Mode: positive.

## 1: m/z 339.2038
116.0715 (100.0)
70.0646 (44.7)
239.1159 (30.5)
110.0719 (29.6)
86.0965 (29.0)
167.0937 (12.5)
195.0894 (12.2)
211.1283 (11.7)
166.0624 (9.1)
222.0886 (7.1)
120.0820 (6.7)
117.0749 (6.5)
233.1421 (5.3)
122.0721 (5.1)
Fragments with one fitting formula: 120.0820 C8H10N+, 116.0715 C5H10NO2+, 86.0965 C5H12N+, 70.0646 C4H8N+. Possible markers: 86.0965 (leucine or isoleucine immonium), 70.0646 (proline immonium). Observed at 292 s.

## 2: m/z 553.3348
326.2088 (100.0) <C16H28N3O4+>
229.1564 (67.0)
200.1412 (22.0) <C9H18N3O2+>
70.0646 (17.8) <C4H8N+>
327.2122 (16.5)
553.3351 (11.9) <precursor>
86.0966 (8.2) <C5H12N+>
230.1598 (7.3)
155.1191 (5.1) <C8H15N2O+>
325.1893 (4.6) <C15H25N4O4+>
183.1146 (4.5) <C9H15N2O2+>
126.0560 (4.1) <C6H8NO2+>
228.1358 (3.9)
141.1033 (3.1)
[M+H]+ of C26H44N6O7; a weak lead is CCC(C)C(NC(=O)C(N)CC(N)=O)C(=O)N1CCCC1C(=O)N1CCCC1C(=O)NC(CC(C)C)C(=O)O or something close to it. Class: Polypeptides. Confidence 0.53. Observed at 295 s.
Candidates for C26H44N6O7 [M+H]+, with the chance of each: CCC(C)C(NC(=O)C(N)CC(N)=O)C(=O)N1CCCC1C(=O)N1CCCC1C(=O)NC(CC(C)C)C(=O)O (30%); CCC(C)C(NC(=O)C1CCCN1C(=O)C1CCCN1C(=O)C(NC(=O)C(N)CC(N)=O)C(C)CC)C(=O)O (in silico) (10%); not listed (60%)

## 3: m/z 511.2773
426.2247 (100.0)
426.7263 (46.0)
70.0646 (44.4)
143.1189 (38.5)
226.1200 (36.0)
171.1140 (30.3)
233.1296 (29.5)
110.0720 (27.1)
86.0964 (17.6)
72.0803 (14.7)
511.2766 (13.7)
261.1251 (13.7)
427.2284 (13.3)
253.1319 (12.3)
Fragments with one fitting formula: 86.0964 C5H12N+, 72.0803 C4H10N+, 70.0646 C4H8N+. Possible markers: 86.0964 (leucine or isoleucine immonium), 70.0646 (proline immonium). Observed at 295 s.

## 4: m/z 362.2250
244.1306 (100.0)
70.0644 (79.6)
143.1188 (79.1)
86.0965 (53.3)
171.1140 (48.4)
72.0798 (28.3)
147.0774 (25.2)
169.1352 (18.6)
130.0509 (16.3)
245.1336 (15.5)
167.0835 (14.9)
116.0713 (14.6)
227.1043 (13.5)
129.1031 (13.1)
Fragments with one fitting formula: 130.0509 C5H8NO3+, 116.0713 C5H10NO2+, 86.0965 C5H12N+, 72.0798 C4H10N+, 70.0644 C4H8N+. Possible markers: 86.0965 (leucine or isoleucine immonium), 70.0644 (proline immonium). Observed at 295 s.

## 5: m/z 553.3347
326.2087 (100.0) <C16H28N3O4+>
229.1566 (62.5)
200.1410 (20.6) <C9H18N3O2+>
327.2119 (16.1)
70.0645 (15.5) <C4H8N+>
553.3343 (12.3) <precursor>
230.1598 (7.6)
86.0965 (6.5) <C5H12N+>
155.1193 (4.8) <C8H15N2O+>
325.1885 (4.4) <C15H25N4O4+>
126.0561 (4.3) <C6H8NO2+>
183.1146 (3.9)
228.1358 (3.9)
141.1035 (3.0)
[M+H]+ of C26H44N6O7; a weak lead is CCC(C)C(NC(=O)C(N)CC(N)=O)C(=O)N1CCCC1C(=O)N1CCCC1C(=O)NC(CC(C)C)C(=O)O or something close to it. Class: Polypeptides. Confidence 0.53. Observed at 296 s.
Candidates for C26H44N6O7 [M+H]+, with the chance of each: CCC(C)C(NC(=O)C(N)CC(N)=O)C(=O)N1CCCC1C(=O)N1CCCC1C(=O)NC(CC(C)C)C(=O)O (30%); CCC(C)C(NC(=O)C1CCCN1C(=O)C1CCCN1C(=O)C(NC(=O)C(N)CC(N)=O)C(C)CC)C(=O)O (in silico) (10%); not listed (60%)

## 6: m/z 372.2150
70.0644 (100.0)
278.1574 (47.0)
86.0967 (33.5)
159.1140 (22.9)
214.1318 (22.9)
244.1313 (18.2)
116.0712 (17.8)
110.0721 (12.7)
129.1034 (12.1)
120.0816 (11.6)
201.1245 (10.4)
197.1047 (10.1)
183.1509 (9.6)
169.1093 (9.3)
Fragments with one fitting formula: 120.0816 C8H10N+, 116.0712 C5H10NO2+, 86.0967 C5H12N+, 70.0644 C4H8N+. Possible markers: 86.0967 (leucine or isoleucine immonium), 70.0644 (proline immonium). Observed at 296 s.

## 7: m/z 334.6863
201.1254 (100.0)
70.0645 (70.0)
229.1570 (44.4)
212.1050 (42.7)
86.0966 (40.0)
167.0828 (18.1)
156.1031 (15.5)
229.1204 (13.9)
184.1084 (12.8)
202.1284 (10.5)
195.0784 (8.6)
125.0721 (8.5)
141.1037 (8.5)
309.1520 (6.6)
Fragments with one fitting formula: 86.0966 C5H12N+, 70.0645 C4H8N+. Possible markers: 86.0966 (leucine or isoleucine immonium), 70.0645 (proline immonium). Observed at 297 s.

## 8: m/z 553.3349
326.2091 (100.0) <C16H28N3O4+>
229.1566 (62.4)
200.1411 (20.6) <C9H18N3O2+>
327.2122 (16.6)
70.0644 (15.5) <C4H8N+>
553.3348 (12.5) <precursor>
230.1595 (7.4)
86.0965 (6.6) <C5H12N+>
155.1193 (4.7) <C8H15N2O+>
325.1888 (4.3) <C15H25N4O4+>
126.0561 (4.0) <C6H8NO2+>
183.1144 (3.9)
228.1363 (3.4)
141.1032 (2.5)
[M+H]+ of C26H44N6O7; a weak lead is CCC(C)C(NC(=O)C(N)CC(N)=O)C(=O)N1CCCC1C(=O)N1CCCC1C(=O)NC(CC(C)C)C(=O)O or something close to it. Class: Polypeptides. Confidence 0.53. Observed at 297 s.
Candidates for C26H44N6O7 [M+H]+, with the chance of each: CCC(C)C(NC(=O)C(N)CC(N)=O)C(=O)N1CCCC1C(=O)N1CCCC1C(=O)NC(CC(C)C)C(=O)O (30%); CCC(C)C(NC(=O)C1CCCN1C(=O)C1CCCN1C(=O)C(NC(=O)C(N)CC(N)=O)C(C)CC)C(=O)O (in silico) (10%); not listed (60%)

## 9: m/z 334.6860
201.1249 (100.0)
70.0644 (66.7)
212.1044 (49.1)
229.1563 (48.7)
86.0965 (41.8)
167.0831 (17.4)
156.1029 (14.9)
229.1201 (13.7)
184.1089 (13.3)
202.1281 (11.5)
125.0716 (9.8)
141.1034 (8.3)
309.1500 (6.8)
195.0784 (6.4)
Fragments with one fitting formula: 86.0965 C5H12N+, 70.0644 C4H8N+. Possible markers: 86.0965 (leucine or isoleucine immonium), 70.0644 (proline immonium). Observed at 298 s.

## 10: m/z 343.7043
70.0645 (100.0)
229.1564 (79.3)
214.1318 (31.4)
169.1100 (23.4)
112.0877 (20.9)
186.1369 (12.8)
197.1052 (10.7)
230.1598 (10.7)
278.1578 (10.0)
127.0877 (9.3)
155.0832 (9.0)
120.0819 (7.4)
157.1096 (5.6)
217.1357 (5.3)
Fragments with one fitting formula: 120.0819 C8H10N+, 70.0645 C4H8N+. Possible markers: 70.0645 (proline immonium). Observed at 299 s.

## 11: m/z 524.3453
169.1352 (100.0) <C9H17N2O+>
312.1937 (68.2) <C15H26N3O4+>
70.0644 (67.1) <C4H8N+>
197.1303 (48.7) <C10H17N2O2+>
409.2817 (41.2) <C21H37N4O4+>
116.0714 (37.1) <C5H10NO2+>
524.3438 (32.3) <precursor>
86.0963 (28.8) <C5H12N+>
263.1408 (22.4) <C14H19N2O3+>
213.1616 (20.5) <C11H21N2O2+>
185.1662 (19.3) <C10H21N2O+>
313.1971 (12.2)
110.0722 (12.1) <C5H8N3+>
136.0771 (10.3) <C8H10NO+>
[M+H]+ of C26H45N5O6; a weak lead is CC(C)CC(NC(=O)C(N)C(C)C)C(=O)N1CCCC1C(=O)NC(C(=O)N1CCCC1C(=O)O)C(C)C or something close to it. Class: Polypeptides. Confidence 0.59. Observed at 300 s.
Candidates for C26H45N5O6 [M+H]+, with the chance of each: CC(C)CC(NC(=O)C(N)C(C)C)C(=O)N1CCCC1C(=O)NC(C(=O)N1CCCC1C(=O)O)C(C)C (59%); CCC(C)C(NC(=O)C(N)C(C)C)C(=O)N1CCCC1C(=O)NC(C(=O)N1CCCC1C(=O)O)C(C)C (in silico) (3%); not listed (38%)

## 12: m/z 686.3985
686.3976 (100.0) <precursor>
229.1562 (25.6)
197.1050 (12.7) <C8H13N4O2+>
413.2312 (11.5)
573.3149 (9.4) <C27H41N8O6+>
169.1098 (9.4) <C7H13N4O+>
669.3717 (6.6) <C33H49N8O7+ loss of NH3>
112.0877 (6.6) <C5H10N3+>
70.0645 (6.0) <C4H8N+>
157.1098 (5.8) <C6H13N4O+>
155.0828 (5.2) <C7H11N2O2+>
556.2877 (4.2) <C27H38N7O6+>
430.2570 (4.0)
441.2257 (4.0)
[M+H]+ of C33H51N9O7; a weak lead is CCC(C)C(NC(=O)C1CCCN1C(=O)C(Cc1ccccc1)NC(=O)C1CCCN1C(=O)CNC(=O)C(N)CCCNC(=N)N)C(=O)O or something close to it. Confidence 0.63. Observed at 300 s.
Candidates for C33H51N9O7 [M+H]+, with the chance of each: CCC(C)C(NC(=O)C1CCCN1C(=O)C(Cc1ccccc1)NC(=O)C1CCCN1C(=O)CNC(=O)C(N)CCCNC(=N)N)C(=O)O (63%); CC(C)CC(NC(=O)C1CCCN1C(=O)C(Cc1ccccc1)NC(=O)C1CCCN1C(=O)CNC(=O)C(N)CCCNC(=N)N)C(=O)O (in silico) (3%); not listed (34%)

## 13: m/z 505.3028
229.1569 (100.0)
136.0769 (29.7) <C8H10NO+>
70.0646 (25.3) <C4H8N+>
230.1594 (18.4)
86.0966 (10.0) <C5H12N+>
249.1616 (7.9) <C14H21N2O2+>
505.3024 (5.2) <precursor>
277.1562 (4.7) <C15H21N2O3+>
183.1511 (3.2)
137.0802 (2.7)
[M+H]+ of C26H40N4O6; a weak lead is CCC(C)C(NC(=O)C1CCCN1C(=O)C(NC(=O)C(N)Cc1ccc(O)cc1)C(C)CC)C(=O)O or something close to it. Confidence 0.53. Observed at 302 s.

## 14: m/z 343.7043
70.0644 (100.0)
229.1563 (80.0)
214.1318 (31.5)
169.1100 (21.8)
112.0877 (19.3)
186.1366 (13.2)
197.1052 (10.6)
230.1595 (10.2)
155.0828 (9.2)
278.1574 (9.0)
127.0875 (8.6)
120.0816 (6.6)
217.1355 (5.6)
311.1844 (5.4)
Fragments with one fitting formula: 120.0816 C8H10N+, 70.0644 C4H8N+. Possible markers: 70.0644 (proline immonium). Observed at 302 s.

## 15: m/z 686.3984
686.3986 (100.0) <precursor>
229.1566 (25.7)
197.1049 (13.8)
413.2314 (10.8)
169.1100 (10.5) <C7H13N4O+>
573.3154 (8.7) <C27H41N8O6+>
669.3727 (6.8) <C33H49N8O7+ loss of NH3>
112.0877 (6.7) <C5H10N3+>
157.1097 (5.8) <C6H13N4O+>
70.0643 (5.7) <C4H8N+>
155.0830 (5.0) <C7H11N2O2+>
430.2575 (4.2)
556.2896 (4.2) <C27H38N7O6+>
441.2257 (3.8)
[M+H]+ of C33H51N9O7; a weak lead is CCC(C)C(NC(=O)C1CCCN1C(=O)C(Cc1ccccc1)NC(=O)C1CCCN1C(=O)CNC(=O)C(N)CCCNC(=N)N)C(=O)O or something close to it. Class: Polypeptides. Confidence 0.62. Observed at 302 s.
Candidates for C33H51N9O7 [M+H]+, with the chance of each: CCC(C)C(NC(=O)C1CCCN1C(=O)C(Cc1ccccc1)NC(=O)C1CCCN1C(=O)CNC(=O)C(N)CCCNC(=N)N)C(=O)O (62%); CC(C)CC(NC(=O)C1CCCN1C(=O)C(Cc1ccccc1)NC(=O)C1CCCN1C(=O)CNC(=O)C(N)CCCNC(=N)N)C(=O)O (in silico) (3%); not listed (35%)

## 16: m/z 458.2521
458.2527 (100.0) <precursor>
70.0645 (65.4) <C4H8N+>
136.0769 (27.8) <C8H10NO+>
129.1032 (25.3) <C6H13N2O+>
169.1102 (25.2) <C7H13N4O+>
217.1350 (21.1) <C13H17N2O+>
430.2583 (20.9) <C21H32N7O3+ loss of CO>
112.0877 (19.0) <C5H10N3+>
110.0720 (18.0) <C5H8N3+>
197.1052 (17.2) <C8H13N4O2+>
233.0979 (16.4) <C17H13O+>
116.0714 (15.9) <C5H10NO2+>
167.0828 (13.2) <C8H11N2O2+>
155.0831 (13.1) <C7H11N2O2+>
Ion C22H32N7O4+, likely [M+H]+ of C22H31N7O4; structure open. Class: Carboxylic acids and derivatives. Confidence 0.89. Observed at 302 s.
Candidates for C22H31N7O4 [M+H]+, with the chance of each: N=C(N)NCCCC1NC(=O)C(Cc2ccccc2)NC(=O)C2CCCN2C(=O)CNC1=O (in silico) (7%); N=C(N)NCCCC1NC(=O)CNC(=O)C(Cc2ccccc2)NC(=O)C2CCCN2C1=O (in silico) (3%); not listed (90%)

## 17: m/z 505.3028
229.1569 (100.0)
136.0770 (27.5) <C8H10NO+>
70.0646 (25.4) <C4H8N+>
230.1595 (16.7)
86.0965 (9.3) <C5H12N+>
249.1618 (7.3) <C14H21N2O2+>
277.1563 (4.8) <C15H21N2O3+>
505.3026 (4.6) <precursor>
183.1510 (3.1)
137.0802 (2.5)
[M+H]+ of C26H40N4O6; a weak lead is CCC(C)C(NC(=O)C1CCCN1C(=O)C(NC(=O)C(N)Cc1ccc(O)cc1)C(C)CC)C(=O)O or something close to it. Confidence 0.53. Observed at 303 s.

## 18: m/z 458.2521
458.2516 (100.0) <precursor>
70.0646 (72.4) <C4H8N+>
169.1100 (31.3) <C7H13N4O+>
129.1029 (28.8) <C6H13N2O+>
136.0771 (23.5) <C8H10NO+>
430.2571 (22.3) <C21H32N7O3+ loss of CO>
112.0875 (22.1) <C5H10N3+>
110.0716 (22.0) <C5H8N3+>
167.0831 (19.0) <C8H11N2O2+>
217.1354 (18.7) <C13H17N2O+>
233.0981 (16.1) <C17H13O+>
84.0807 (15.5) <C5H10N+>
185.0943 (15.2) <C8H13N2O3+>
197.1052 (14.2) <C8H13N4O2+>
Ion C22H32N7O4+, likely [M+H]+ of C22H31N7O4; structure open. Confidence 0.87. Observed at 303 s.
Candidates for C22H31N7O4 [M+H]+, with the chance of each: N=C(N)NCCCC1NC(=O)C(Cc2ccccc2)NC(=O)C2CCCN2C(=O)CNC1=O (in silico) (7%); N=C(N)NCCCC1NC(=O)CNC(=O)C(Cc2ccccc2)NC(=O)C2CCCN2C1=O (in silico) (3%); not listed (90%)

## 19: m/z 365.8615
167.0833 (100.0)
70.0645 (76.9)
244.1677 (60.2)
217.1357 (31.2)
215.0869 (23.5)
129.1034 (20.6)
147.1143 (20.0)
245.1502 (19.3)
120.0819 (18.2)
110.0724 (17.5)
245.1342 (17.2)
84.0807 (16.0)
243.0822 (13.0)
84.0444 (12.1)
Fragments with one fitting formula: 120.0819 C8H10N+, 84.0807 C5H10N+, 70.0645 C4H8N+. Possible markers: 120.0819 (phenylalanine immonium), 84.0807 (lysine or pipecolate immonium), 70.0645 (proline immonium). Observed at 305 s.

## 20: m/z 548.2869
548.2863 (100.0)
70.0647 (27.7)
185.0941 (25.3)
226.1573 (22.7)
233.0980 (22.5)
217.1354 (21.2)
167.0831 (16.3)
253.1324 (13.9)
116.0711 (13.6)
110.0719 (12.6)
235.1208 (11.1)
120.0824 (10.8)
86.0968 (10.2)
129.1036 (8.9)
Fragments with one fitting formula: 120.0824 C8H10N+, 116.0711 C5H10NO2+, 86.0968 C5H12N+, 70.0647 C4H8N+. Possible markers: 120.0824 (phenylalanine immonium), 86.0968 (leucine or isoleucine immonium), 70.0647 (proline immonium). Observed at 305 s.

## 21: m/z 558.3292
360.1932 (100.0)
263.1407 (56.2) <C14H19N2O3+>
70.0643 (20.8) <C4H8N+>
361.1961 (19.6)
558.3285 (9.2) <precursor>
264.1440 (7.8)
171.1507 (5.3) <C9H19N2O+>
126.0557 (5.0) <C6H8NO2+>
72.0802 (3.9)
98.0603 (2.7)
195.1148 (2.4)
199.1456 (2.4)
296.1984 (2.2)
362.1980 (2.1)
[M+H]+ of C29H43N5O6; probably CC(C)C(N)C(=O)NC(C(=O)N1CCCC1C(=O)N1CCCC1C(=O)NC(Cc1ccccc1)C(=O)O)C(C)C or a near isomer. Class: Polypeptides. Confidence 0.79. Observed at 308 s.
Candidates for C29H43N5O6 [M+H]+, with the chance of each: CC(C)C(N)C(=O)NC(C(=O)N1CCCC1C(=O)N1CCCC1C(=O)NC(Cc1ccccc1)C(=O)O)C(C)C (79%); not listed (21%)

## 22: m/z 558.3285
360.1933 (100.0) <C19H26N3O4+>
263.1410 (60.8) <C14H19N2O3+>
70.0645 (21.0) <C4H8N+>
361.1964 (19.6)
264.1443 (8.6)
558.3290 (8.0) <precursor>
171.1508 (6.4) <C9H19N2O+>
126.0560 (5.2) <C6H8NO2+>
72.0801 (3.6)
98.0604 (3.3)
199.1457 (2.7)
195.1146 (2.5)
362.1981 (2.3)
296.1986 (2.1)
[M+H]+ of C29H43N5O6; probably CC(C)C(N)C(=O)NC(C(=O)N1CCCC1C(=O)N1CCCC1C(=O)NC(Cc1ccccc1)C(=O)O)C(C)C or a near isomer. Confidence 0.79. Observed at 309 s.
Candidates for C29H43N5O6 [M+H]+, with the chance of each: CC(C)C(N)C(=O)NC(C(=O)N1CCCC1C(=O)N1CCCC1C(=O)NC(Cc1ccccc1)C(=O)O)C(C)C (79%); not listed (21%)

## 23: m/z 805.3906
805.3907 (100.0) <precursor>
527.2833 (74.6)
226.1204 (28.7) <C10H16N3O3+>
430.2303 (26.0)
528.2869 (18.2)
251.1230 (17.5)
323.1736 (17.1)
428.2160 (16.4)
70.0646 (12.4) <C4H8N+>
279.1178 (12.2)
410.2057 (6.1)
195.1141 (6.0)
313.1531 (5.6)
331.1626 (5.4)
Ion C37H57N8O10S+, likely [M+H]+ of C37H56N8O10S; structure open. Confidence 0.90. Observed at 309 s.
Candidates for C37H56N8O10S [M+H]+, with the chance of each: CSCCC(N)C(=O)NC(Cc1ccccc1)C(=O)N1CCCC1C(=O)N1CCCC1C(=O)NC(CCC(N)=O)C(=O)NC(CO)C(=O)NC(C(=O)O)C(C)C (in silico) (19%); not listed (81%)

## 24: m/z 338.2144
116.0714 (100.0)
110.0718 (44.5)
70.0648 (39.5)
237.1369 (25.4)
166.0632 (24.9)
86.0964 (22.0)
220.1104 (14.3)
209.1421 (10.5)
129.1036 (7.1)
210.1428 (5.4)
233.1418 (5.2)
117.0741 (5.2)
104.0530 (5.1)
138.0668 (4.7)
Fragments with one fitting formula: 116.0714 C5H10NO2+, 86.0964 C5H12N+, 70.0648 C4H8N+. Possible markers: 86.0964 (leucine or isoleucine immonium), 70.0648 (proline immonium). Observed at 309 s.

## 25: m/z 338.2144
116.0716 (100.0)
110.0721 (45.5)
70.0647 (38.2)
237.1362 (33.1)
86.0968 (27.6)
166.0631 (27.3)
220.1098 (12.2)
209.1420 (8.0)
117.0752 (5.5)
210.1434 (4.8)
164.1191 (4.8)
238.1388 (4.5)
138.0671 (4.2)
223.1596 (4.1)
Fragments with one fitting formula: 116.0716 C5H10NO2+, 86.0968 C5H12N+, 70.0647 C4H8N+. Possible markers: 86.0968 (leucine or isoleucine immonium), 70.0647 (proline immonium). Observed at 311 s.

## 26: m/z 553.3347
326.2093 (100.0) <C16H28N3O4+>
229.1567 (62.8)
70.0645 (22.3) <C4H8N+>
200.1414 (17.2) <C9H18N3O2+>
327.2126 (16.7)
86.0964 (15.6) <C5H12N+>
553.3340 (10.0) <precursor>
360.1931 (7.6)
230.1595 (7.0)
325.1898 (4.9) <C15H25N4O4+>
155.1190 (4.8) <C8H15N2O+>
110.0718 (4.8) <C5H8N3+>
212.1049 (4.5) <C9H14N3O3+>
263.1407 (4.4) <C14H19N2O3+>
[M+H]+ of C26H44N6O7; a weak lead is CCC(C)C(NC(=O)C(N)CC(N)=O)C(=O)N1CCCC1C(=O)N1CCCC1C(=O)NC(CC(C)C)C(=O)O or something close to it. Class: Polypeptides. Confidence 0.53. Observed at 311 s.
Candidates for C26H44N6O7 [M+H]+, with the chance of each: CCC(C)C(NC(=O)C(N)CC(N)=O)C(=O)N1CCCC1C(=O)N1CCCC1C(=O)NC(CC(C)C)C(=O)O (30%); CCC(C)C(NC(=O)C1CCCN1C(=O)C1CCCN1C(=O)C(NC(=O)C(N)CC(N)=O)C(C)CC)C(=O)O (in silico) (10%); not listed (60%)

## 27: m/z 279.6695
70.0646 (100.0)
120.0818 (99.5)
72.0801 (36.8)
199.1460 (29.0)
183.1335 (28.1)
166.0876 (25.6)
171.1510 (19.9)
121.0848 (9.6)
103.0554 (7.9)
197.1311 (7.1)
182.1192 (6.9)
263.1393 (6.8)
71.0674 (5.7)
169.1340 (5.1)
Fragments with one fitting formula: 72.0801 C4H10N+, 70.0646 C4H8N+. Possible markers: 70.0646 (proline immonium). Observed at 311 s.

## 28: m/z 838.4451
838.4464 (100.0) <precursor>
337.2252 (75.2)
365.2201 (59.1)
230.1155 (40.6)
594.3256 (27.5)
252.1362 (20.6) <C12H18N3O3+>
183.1509 (16.5)
245.1304 (15.1) <C14H17N2O2+>
338.2281 (14.9)
155.0829 (12.6) <C7H11N2O2+>
366.2232 (12.3)
217.1354 (10.8) <C13H17N2O+>
595.3286 (8.6)
70.0645 (5.8) <C4H8N+>
[M+H]+ of C41H59N9O10; a weak lead is CCC(C)C(NC(=O)C1CCCN1C(=O)CNC(=O)C1CCCN1C(=O)C(Cc1ccccc1)NC(=O)C1CCCN1)C(=O)N1CCCC1C(=O)NC(CC(N)=O)C(=O)O or something close to it. Class: Peptidomimetics. Confidence 0.51. Observed at 311 s.
Candidates for C41H59N9O10 [M+H]+, with the chance of each: CCC(C)C(NC(=O)C1CCCN1C(=O)CNC(=O)C1CCCN1C(=O)C(Cc1ccccc1)NC(=O)C1CCCN1)C(=O)N1CCCC1C(=O)NC(CC(N)=O)C(=O)O (51%); CC(C)CC(NC(=O)C1CCCN1C(=O)CNC(=O)C1CCCN1C(=O)C(Cc1ccccc1)NC(=O)C1CCCN1)C(=O)N1CCCC1C(=O)NC(CC(N)=O)C(=O)O (in silico) (5%); not listed (44%)

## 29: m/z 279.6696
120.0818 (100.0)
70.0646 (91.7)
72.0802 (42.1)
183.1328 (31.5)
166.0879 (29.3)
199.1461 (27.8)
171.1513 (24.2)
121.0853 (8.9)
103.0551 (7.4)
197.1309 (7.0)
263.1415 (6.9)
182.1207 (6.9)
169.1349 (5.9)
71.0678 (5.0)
Fragments with one fitting formula: 72.0802 C4H10N+, 70.0646 C4H8N+. Possible markers: 70.0646 (proline immonium). Observed at 312 s.

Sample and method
Organism: Burkholderia
Instrument: impact
Preparation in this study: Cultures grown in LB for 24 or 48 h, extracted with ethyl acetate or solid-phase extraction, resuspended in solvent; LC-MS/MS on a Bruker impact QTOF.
Run details: strain: Burkholderia cenocepacia J2315; medium: LB; extract: solid-phase extraction; time: 24 h
Data set: Burkholderia trimethoprim LB
